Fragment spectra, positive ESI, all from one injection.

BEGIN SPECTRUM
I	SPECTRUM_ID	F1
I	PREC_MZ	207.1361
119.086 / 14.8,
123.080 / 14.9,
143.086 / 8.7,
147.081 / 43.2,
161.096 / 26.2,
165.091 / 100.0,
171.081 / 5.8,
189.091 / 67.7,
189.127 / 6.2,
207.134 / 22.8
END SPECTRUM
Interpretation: Ion formula C11H20NaO2+; adduct and structure open. This ion alone may not settle the call. Some main peaks are unassigned, so the spectrum may be mixed. RT 432 s.

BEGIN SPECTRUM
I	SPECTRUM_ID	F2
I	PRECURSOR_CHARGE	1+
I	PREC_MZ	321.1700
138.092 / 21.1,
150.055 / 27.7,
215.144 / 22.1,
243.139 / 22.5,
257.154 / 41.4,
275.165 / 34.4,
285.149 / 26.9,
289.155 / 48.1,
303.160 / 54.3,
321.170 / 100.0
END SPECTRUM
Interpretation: C18H25O5+; most likely C18H24O5 as [M+H]+. No structure assigned. RT 407 s.
Peaks:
215.144: C15H19O+
243.139: C16H19O2+ (C2H6O3 lost)
257.154: C17H21O2+ (CH2O2 + H2O lost)
275.165: C17H23O3+ (CH2O2 lost)
285.149: C18H21O3+ (2 H2O lost)
303.160: C18H23O4+ (H2O lost)
321.170: C18H25O5+ (precursor)

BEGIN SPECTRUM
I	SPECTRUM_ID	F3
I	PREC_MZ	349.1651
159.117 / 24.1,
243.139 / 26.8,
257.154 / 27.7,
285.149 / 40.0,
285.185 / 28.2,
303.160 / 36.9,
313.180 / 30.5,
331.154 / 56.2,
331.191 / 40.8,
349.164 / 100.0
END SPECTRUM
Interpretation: C19H25O6+; most likely C19H24O6 as [M+H]+. No structure assigned. RT 426 s.
Peaks:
159.117: C12H15+
243.139: C16H19O2+
257.154: C17H21O2+ (C2H4O4 lost)
285.149: C18H21O3+ (CH2O2 + H2O lost)
303.160: C18H23O4+ (CH2O2 lost)
331.154: C19H23O5+ (H2O lost)
349.164: C19H25O6+ (precursor)

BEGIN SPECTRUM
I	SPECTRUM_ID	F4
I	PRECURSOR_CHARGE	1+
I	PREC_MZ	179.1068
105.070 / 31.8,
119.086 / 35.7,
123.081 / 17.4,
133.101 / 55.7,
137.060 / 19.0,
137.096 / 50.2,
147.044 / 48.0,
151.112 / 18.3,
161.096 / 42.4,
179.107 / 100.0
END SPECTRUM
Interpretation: C11H15O2+; most likely C11H14O2 as [M+H]+. No structure assigned. Class: Organooxygen compounds. RT 401 s.
Possible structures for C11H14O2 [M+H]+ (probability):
3-acetyl-2,4,4-trimethylcyclohexa-2,5-dien-1-one, CC(=O)C1=C(C)C(=O)C=CC1(C)C 0.16
2,6-dimethyl-6-(2-oxopropyl)cyclohexa-2,4-dien-1-one, CC(=O)CC1(C)C=CC=C(C)C1=O 0.10
5-acetyl-4,6,6-trimethylcyclohexa-2,4-dien-1-one, CC(=O)C1=C(C)C=CC(=O)C1(C)C 0.07
other 0.67
Peaks:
105.070: C8H9+ (C3H6O2 lost)
119.086: C9H11+ (C2H4O2 lost)
133.101: C10H13+ (CH2O2 lost)
137.060: C8H9O2+ (C3H6 lost)
137.096: C9H13O+ (C2H2O lost)
151.112: C10H15O+ (CO lost)
161.096: C11H13O+ (H2O lost)
179.107: C11H15O2+ (precursor)

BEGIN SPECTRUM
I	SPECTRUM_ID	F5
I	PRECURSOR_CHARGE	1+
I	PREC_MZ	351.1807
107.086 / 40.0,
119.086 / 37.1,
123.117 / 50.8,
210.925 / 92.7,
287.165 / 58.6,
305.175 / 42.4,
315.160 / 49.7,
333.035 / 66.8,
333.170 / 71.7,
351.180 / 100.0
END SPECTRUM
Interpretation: C19H27O6+; most likely C19H26O6 as [M+H]+. No structure assigned. RT 414 s.
Peaks:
107.086: C8H11+
119.086: C9H11+
123.117: C9H15+
287.165: C18H23O3+ (CH2O2 + H2O lost)
305.175: C18H25O4+ (CH2O2 lost)
315.160: C19H23O4+ (2 H2O lost)
333.170: C19H25O5+ (H2O lost)
351.180: C19H27O6+ (precursor)

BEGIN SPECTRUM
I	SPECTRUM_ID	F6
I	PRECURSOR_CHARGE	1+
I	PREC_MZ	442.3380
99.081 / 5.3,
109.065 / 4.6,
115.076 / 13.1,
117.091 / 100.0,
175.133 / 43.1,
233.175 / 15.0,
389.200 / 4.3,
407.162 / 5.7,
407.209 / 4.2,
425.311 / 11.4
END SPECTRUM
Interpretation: Tentatively PPG (7), CC(O)COC(C)COC(C)COC(C)COC(C)COC(C)COC(C)CO (C21H44O8, [M+NH4]+). Class: Organooxygen compounds. RT 422 s.
Possible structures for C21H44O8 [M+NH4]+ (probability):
PPG (7), CC(O)COC(C)COC(C)COC(C)COC(C)COC(C)COC(C)CO 0.64
CC(O)COCC(C)OCC(C)OCC(C)OCC(C)OCC(C)OCC(C)O 0.04
other 0.32
Peaks:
99.081: C6H11O+
109.065: C7H9O+
115.076: C6H11O2+
117.091: C6H13O2+
175.133: C9H19O3+
233.175: C12H25O4+
425.311: C21H45O8+ (NH3 lost)

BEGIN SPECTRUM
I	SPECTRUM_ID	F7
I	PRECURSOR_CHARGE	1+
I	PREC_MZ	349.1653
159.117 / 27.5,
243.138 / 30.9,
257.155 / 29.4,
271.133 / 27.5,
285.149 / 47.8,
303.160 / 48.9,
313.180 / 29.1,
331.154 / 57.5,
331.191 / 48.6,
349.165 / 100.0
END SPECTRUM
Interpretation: C19H25O6+; most likely C19H24O6 as [M+H]+. No structure assigned. RT 416 s.
Peaks:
159.117: C12H15+
243.138: C16H19O2+
257.155: C17H21O2+ (C2H4O4 lost)
271.133: C17H19O3+ (C2H6O3 lost)
285.149: C18H21O3+ (CH2O2 + H2O lost)
303.160: C18H23O4+ (CH2O2 lost)
331.154: C19H23O5+ (H2O lost)
349.165: C19H25O6+ (precursor)

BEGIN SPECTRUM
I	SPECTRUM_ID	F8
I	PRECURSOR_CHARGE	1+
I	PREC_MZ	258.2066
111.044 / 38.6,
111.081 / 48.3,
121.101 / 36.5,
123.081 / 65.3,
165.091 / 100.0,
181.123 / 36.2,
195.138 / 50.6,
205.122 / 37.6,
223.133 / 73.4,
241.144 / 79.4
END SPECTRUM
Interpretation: C14H28NO3+; most likely C14H24O3 as [M+NH4]+. No structure assigned. A better scan would help confirm this. RT 410 s.
Peaks:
111.044: C6H7O2+
111.081: C7H11O+
181.123: C11H17O2+ (C3H11NO lost)
195.138: C12H19O2+ (C2H9NO lost)

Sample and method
Source given for the study: environmental samples
Acquired on: Q Exactive
Study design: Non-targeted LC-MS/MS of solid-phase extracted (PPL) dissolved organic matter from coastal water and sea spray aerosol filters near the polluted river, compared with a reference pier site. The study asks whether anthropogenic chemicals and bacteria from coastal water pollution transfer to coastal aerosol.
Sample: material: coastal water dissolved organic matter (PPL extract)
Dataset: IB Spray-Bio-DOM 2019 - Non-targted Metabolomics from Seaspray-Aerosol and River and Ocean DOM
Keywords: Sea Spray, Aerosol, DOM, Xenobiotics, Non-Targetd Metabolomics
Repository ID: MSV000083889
